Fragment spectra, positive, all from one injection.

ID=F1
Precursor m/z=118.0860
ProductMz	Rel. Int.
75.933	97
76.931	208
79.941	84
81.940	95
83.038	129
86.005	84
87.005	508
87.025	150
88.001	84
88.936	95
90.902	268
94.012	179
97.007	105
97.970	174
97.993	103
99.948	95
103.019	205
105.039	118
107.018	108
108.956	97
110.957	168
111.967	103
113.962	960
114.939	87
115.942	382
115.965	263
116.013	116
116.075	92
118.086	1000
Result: Tentative composition C5H12NO2+. A better scan would help confirm this. Much of the strong signal is not assigned to this ion. Retention time: 900 s.

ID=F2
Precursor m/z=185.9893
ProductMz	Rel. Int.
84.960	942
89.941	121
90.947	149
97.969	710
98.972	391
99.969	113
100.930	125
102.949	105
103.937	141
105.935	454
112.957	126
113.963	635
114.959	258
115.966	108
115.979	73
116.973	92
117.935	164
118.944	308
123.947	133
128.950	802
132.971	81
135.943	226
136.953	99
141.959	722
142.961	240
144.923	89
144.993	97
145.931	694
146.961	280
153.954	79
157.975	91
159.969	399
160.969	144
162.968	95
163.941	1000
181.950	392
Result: Likely inorganic or metal-containing ion. Estimated probability 0.80. Retention time: 899 s.

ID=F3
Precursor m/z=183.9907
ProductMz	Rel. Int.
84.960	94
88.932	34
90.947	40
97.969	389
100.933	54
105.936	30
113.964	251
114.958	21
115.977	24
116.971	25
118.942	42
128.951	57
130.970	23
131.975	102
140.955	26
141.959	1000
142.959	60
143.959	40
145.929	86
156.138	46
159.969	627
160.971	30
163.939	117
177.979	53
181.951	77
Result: Likely inorganic or metal-containing ion. Estimated probability 0.80. Retention time: 898 s.

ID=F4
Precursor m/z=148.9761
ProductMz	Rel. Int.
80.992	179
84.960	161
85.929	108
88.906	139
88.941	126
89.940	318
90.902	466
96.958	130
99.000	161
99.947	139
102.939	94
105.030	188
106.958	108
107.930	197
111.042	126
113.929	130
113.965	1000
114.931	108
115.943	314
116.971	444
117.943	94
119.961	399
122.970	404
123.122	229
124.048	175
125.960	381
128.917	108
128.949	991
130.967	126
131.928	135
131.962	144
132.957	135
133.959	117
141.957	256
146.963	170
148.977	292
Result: Likely inorganic or metal-containing ion. Estimated probability 0.65. Retention time: 899 s.

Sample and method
Sample origin: Homo sapiens
Instrument: maXis 4G
Preparation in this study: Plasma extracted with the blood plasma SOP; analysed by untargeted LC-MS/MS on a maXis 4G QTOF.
Material: blood plasma
Clinical group: healthy
Project: Nobel twin study blood plasma
Repository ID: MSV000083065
